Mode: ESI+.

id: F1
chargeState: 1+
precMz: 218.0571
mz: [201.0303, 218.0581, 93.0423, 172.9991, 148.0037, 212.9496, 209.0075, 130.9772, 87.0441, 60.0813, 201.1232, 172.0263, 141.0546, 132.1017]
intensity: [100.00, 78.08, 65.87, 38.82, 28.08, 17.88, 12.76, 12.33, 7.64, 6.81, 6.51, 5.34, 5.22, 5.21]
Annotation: Losses from the precursor: NH3 to 201.0303, C2H7N to 172.9991. Low-mass fragments fit 141.0546 C7H9O3+, 87.0441 C4H7O2+, 60.0813 C3H10N+. Eluted at 22 s.

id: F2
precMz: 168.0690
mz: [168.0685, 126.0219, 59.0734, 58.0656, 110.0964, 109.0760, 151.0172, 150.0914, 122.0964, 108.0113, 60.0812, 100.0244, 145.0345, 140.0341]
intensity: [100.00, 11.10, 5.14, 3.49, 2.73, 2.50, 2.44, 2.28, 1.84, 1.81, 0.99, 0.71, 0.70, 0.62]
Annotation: [M+H]+ of C5H13NO3S; a weak lead is 2-(propylamino)ethanesulfonic acid, CCCNCCS(=O)(=O)O or something close to it. Eluted at 25 s.
Peaks:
58.0656 C3H8N+
60.0812 C3H10N+
108.0113 C2H6NO2S+ loss of C3H8O
126.0219 C2H8NO3S+ loss of C3H6
168.0685 C5H14NO3S+ precursor
Chance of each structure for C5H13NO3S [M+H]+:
2-(propylamino)ethanesulfonic acid, CCCNCCS(=O)(=O)O, p=0.37
none of these, p=0.63

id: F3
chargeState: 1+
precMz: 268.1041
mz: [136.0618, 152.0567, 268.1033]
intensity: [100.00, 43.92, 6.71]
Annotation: [M+H]+ of C10H13N5O4; probably Adenosine, Nc1ncnc2c1ncn2C1OC(CO)C(O)C1O or a near isomer. Eluted at 25 s.
Peaks:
136.0618 C5H6N5+
152.0567 C5H6N5O+
268.1033 C10H14N5O4+ precursor
Chance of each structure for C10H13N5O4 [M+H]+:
Adenosine, Nc1ncnc2c1ncn2C1OC(CO)C(O)C1O, p=0.41
none of these, p=0.59

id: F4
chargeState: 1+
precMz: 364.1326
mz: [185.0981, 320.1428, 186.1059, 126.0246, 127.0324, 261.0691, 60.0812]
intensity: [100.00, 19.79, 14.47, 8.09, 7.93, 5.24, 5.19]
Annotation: Likely formula C17H21N3O4S ([M+H]+, ion C17H22N3O4S+). Eluted at 26 s.
Peaks:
60.0812 C3H10N+
127.0324 C5H7N2S+
186.1059 C8H16N3S+
261.0691 C13H13N2O2S+
320.1428 C16H22N3O2S+ loss of CO2
Chance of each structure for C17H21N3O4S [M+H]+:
C[N+](C)(C)C(Cc1cnc(SC(C(=O)O)c2ccccc2)[nH]1)C(=O)[O-] (in silico), p=0.18
none of these, p=0.82

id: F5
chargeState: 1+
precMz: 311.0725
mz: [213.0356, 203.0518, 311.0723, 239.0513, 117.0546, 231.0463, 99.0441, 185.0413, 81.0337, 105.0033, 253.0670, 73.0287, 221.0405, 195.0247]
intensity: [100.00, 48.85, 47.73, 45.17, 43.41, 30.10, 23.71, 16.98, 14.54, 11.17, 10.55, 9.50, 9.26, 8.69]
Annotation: Low-mass fragments fit 117.0546 C5H9O3+, 99.0441 C5H7O2+, 81.0337 C5H5O+, 73.0287 C3H5O2+. Eluted at 27 s.

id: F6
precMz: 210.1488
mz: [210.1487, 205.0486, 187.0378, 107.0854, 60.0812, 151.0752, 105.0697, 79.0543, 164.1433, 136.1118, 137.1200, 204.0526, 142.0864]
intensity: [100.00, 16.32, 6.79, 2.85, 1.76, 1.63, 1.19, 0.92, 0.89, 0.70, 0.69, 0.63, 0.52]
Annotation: Ion formula C12H20NO2+; adduct and structure open. Eluted at 30 s.

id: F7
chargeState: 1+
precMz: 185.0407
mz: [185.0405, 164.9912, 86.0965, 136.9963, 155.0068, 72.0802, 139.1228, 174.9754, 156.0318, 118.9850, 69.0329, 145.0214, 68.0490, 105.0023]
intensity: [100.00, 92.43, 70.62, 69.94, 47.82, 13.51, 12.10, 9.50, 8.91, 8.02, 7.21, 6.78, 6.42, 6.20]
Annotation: No annotation. Eluted at 31 s.

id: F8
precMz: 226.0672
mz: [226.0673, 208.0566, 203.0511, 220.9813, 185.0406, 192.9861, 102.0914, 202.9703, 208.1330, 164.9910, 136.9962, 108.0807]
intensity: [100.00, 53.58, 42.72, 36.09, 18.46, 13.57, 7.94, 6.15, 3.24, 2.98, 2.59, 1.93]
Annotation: Losses from the precursor: H2O to 208.0566. Low-mass fragments fit 102.0914 C5H12NO+. Eluted at 32 s.

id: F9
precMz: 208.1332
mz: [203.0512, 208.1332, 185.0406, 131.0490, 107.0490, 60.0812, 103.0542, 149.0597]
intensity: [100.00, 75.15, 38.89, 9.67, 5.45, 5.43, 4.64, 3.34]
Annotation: Best ion formula, uncertain: C12H18NO2+. Some main peaks are unassigned, so the spectrum may be mixed. Eluted at 34 s.

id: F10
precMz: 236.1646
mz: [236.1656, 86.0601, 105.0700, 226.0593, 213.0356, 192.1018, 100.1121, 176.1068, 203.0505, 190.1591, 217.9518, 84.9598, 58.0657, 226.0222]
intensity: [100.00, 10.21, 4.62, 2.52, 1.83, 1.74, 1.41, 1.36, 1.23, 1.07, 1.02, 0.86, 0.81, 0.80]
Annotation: Likely formula C14H21NO2 ([M+H]+, ion C14H22NO2+). Eluted at 35 s.
Peaks:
58.0657 C3H8N+
86.0601 C4H8NO+
100.1121 C6H14N+
105.0700 C8H9+
176.1068 C11H14NO+ loss of C3H8O
190.1591 C13H20N+ loss of CH2O2
192.1018 C11H14NO2+ loss of C3H8
236.1656 C14H22NO2+ precursor

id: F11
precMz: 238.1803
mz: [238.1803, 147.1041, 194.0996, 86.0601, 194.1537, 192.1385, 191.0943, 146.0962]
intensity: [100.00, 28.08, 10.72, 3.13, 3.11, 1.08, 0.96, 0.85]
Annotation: Best ion formula, uncertain: C14H24NO2+. Eluted at 37 s.
Peaks:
86.0601 C4H8NO+
147.1041 C10H13N+•
194.1537 C12H20NO+ loss of C2H4O
238.1803 C14H24NO2+ precursor

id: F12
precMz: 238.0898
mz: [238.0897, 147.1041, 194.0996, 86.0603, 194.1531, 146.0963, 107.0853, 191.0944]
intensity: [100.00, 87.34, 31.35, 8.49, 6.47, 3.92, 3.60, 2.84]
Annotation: Formula candidates: C12H16NO2S+ (75% of fragment height). Top candidate: [M+H]+ of C12H15NO2S. Under C12H16NO2S+: peaks explained: 194.0996 C11H16NS+, 146.0963 C10H12N+, 107.0853 C8H11+, 86.0603 C4H8NO+. Losses from the precursor: CO2 to 194.0996. Eluted at 38 s.

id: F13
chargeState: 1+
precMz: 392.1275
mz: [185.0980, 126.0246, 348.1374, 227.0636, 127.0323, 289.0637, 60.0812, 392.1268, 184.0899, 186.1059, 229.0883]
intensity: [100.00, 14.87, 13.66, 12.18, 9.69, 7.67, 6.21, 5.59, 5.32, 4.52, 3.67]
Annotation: Formula candidates: C18H22N3O5S+ (100% of fragment height). Top candidate: [M+H]+ of C18H21N3O5S. Under C18H22N3O5S+: assigned ions: 348.1374 C17H22N3O3S+, 289.0637 C14H13N2O3S+, 227.0636 C13H11N2S+, 186.1059 C8H16N3S+, 184.0899 C8H14N3S+, 127.0323 C5H7N2S+, 60.0812 C3H10N+. Losses from the precursor: CO2 to 348.1374. Eluted at 39 s.

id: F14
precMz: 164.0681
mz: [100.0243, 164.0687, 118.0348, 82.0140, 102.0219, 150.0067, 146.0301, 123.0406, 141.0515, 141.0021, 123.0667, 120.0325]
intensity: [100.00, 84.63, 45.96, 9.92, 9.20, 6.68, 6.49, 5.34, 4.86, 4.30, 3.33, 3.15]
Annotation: Ion formula C7H11NNaO2+; adduct and structure open. This ion alone may not settle the call. Eluted at 40 s.

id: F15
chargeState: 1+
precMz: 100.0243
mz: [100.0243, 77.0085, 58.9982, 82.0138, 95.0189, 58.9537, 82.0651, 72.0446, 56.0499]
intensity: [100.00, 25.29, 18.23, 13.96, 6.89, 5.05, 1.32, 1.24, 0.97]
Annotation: Likely magnesium adduct ion: MgC2H6NO2+. Eluted at 41 s.

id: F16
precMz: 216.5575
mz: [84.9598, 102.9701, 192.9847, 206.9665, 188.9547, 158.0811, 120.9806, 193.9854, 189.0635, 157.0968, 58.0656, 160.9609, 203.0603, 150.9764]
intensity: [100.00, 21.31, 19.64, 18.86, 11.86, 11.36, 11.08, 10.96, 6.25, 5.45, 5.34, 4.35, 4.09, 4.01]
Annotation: No confident match or formula. Eluted at 42 s.

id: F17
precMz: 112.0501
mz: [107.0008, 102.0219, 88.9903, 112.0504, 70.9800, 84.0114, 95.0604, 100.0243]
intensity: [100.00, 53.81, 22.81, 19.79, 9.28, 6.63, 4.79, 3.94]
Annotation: Likely formula C4H5N3O ([M+H]+, ion C4H6N3O+). Some main peaks are unassigned, so the spectrum may be mixed. Eluted at 43 s.

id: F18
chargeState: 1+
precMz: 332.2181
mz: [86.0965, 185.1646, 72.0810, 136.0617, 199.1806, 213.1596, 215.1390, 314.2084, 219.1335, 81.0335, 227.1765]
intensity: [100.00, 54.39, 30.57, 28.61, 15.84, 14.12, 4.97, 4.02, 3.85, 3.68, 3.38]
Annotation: Likely formula C15H29N3O5 ([M+H]+, ion C15H30N3O5+). Eluted at 45 s.
Peaks:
72.0810 C4H10N+
86.0965 C5H12N+
185.1646 C10H21N2O+
199.1806 C11H23N2O+
213.1596 C11H21N2O2+
215.1390 C10H19N2O3+
314.2084 C15H28N3O4+ loss of H2O
Chance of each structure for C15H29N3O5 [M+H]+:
Ile-Ile-Ser, CCC(C)C(N)C(=O)NC(C(=O)NC(CO)C(=O)O)C(C)CC, p=0.09
Ile-Leu-Ser, CCC(C)C(N)C(=O)NC(CC(C)C)C(=O)NC(CO)C(=O)O, p=0.08
Leu-Ile-Ser, CCC(C)C(NC(=O)C(N)CC(C)C)C(=O)NC(CO)C(=O)O, p=0.07
Leu-Leu-Ser, CC(C)CC(N)C(=O)NC(CC(C)C)C(=O)NC(CO)C(=O)O, p=0.05
none of these, p=0.71

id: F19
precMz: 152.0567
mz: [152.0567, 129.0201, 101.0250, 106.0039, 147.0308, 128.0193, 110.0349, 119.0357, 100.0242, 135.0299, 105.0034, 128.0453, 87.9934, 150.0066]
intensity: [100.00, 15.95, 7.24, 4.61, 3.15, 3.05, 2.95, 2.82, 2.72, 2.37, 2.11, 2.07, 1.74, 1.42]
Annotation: Ion formula C5H6N5O+; adduct and structure open. Eluted at 46 s.

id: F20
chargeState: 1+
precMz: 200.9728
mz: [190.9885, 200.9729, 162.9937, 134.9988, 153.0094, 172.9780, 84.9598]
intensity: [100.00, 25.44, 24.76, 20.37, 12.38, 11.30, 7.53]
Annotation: Likely calcium adduct ion: CaC8H3NO3+. Eluted at 47 s.

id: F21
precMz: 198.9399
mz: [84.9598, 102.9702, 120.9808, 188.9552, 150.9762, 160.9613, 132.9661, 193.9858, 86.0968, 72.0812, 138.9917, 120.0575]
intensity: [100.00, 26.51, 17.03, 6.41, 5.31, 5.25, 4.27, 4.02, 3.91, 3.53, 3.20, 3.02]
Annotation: Reads as inorganic or metal-containing ion. Eluted at 48 s.

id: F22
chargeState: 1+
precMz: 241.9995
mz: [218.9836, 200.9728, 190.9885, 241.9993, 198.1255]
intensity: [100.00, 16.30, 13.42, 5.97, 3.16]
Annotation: Reads as inorganic or metal-containing ion. Eluted at 48 s.

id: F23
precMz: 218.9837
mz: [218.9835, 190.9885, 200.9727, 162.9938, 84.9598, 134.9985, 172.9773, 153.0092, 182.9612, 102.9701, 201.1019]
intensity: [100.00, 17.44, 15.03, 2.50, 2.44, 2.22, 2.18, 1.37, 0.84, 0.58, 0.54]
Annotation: Best ion formula, uncertain: C7H4N2NaO3S+. This spectrum alone may not be enough to confirm it. Eluted at 50 s.
Peaks:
134.9985 C4H4N2NaS+ loss of C3O3
162.9938 C5H4N2NaOS+ loss of C2O2
190.9885 C6H4N2NaO2S+ loss of CO
218.9835 C7H4N2NaO3S+ precursor

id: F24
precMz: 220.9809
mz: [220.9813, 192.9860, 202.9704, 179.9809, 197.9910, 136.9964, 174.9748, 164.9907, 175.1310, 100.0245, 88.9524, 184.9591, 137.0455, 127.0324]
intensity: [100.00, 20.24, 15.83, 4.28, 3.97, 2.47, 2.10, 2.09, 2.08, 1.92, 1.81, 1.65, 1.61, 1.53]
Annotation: Reads as inorganic or metal-containing ion. Eluted at 51 s.

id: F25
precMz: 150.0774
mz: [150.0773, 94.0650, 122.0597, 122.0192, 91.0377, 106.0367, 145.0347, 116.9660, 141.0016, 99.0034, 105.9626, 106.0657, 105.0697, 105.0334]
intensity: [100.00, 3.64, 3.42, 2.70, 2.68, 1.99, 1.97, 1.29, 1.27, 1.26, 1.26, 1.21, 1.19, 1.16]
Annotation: Likely formula C6H7N5 ([M+H]+, ion C6H8N5+). Eluted at 54 s.

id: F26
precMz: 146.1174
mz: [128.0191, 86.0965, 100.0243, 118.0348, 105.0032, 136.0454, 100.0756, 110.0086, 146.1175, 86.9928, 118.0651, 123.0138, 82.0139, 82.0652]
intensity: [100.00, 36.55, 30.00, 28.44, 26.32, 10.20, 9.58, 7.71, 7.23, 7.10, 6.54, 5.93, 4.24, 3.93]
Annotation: Ion formula C7H16NO2+; adduct and structure open. Some main peaks are unassigned, so the spectrum may be mixed. Eluted at 54 s.

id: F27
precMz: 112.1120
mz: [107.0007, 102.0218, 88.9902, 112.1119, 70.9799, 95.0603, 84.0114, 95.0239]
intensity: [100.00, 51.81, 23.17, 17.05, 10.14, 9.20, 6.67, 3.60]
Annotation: Ion formula C7H14N+; adduct and structure open. A better scan would help confirm this. Some main peaks are unassigned, so the spectrum may be mixed. Eluted at 55 s.

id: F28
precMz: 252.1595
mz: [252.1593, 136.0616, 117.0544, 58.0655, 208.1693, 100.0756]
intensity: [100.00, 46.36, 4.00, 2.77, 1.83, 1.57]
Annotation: Best ion formula, uncertain: C14H22NO3+. This ion alone may not settle the call. Eluted at 58 s.

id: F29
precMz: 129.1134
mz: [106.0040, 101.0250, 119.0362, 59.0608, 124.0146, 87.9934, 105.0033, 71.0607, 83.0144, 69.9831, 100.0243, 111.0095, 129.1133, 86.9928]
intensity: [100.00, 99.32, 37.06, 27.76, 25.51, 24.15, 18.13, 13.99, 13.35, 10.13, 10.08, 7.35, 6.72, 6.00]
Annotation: Best ion formula, uncertain: C5H13N4+. This ion alone may not settle the call. Some main peaks are unassigned, so the spectrum may be mixed. Eluted at 58 s.

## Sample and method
Source given for the study: environmental samples
Acquired on: Q Exactive
Method: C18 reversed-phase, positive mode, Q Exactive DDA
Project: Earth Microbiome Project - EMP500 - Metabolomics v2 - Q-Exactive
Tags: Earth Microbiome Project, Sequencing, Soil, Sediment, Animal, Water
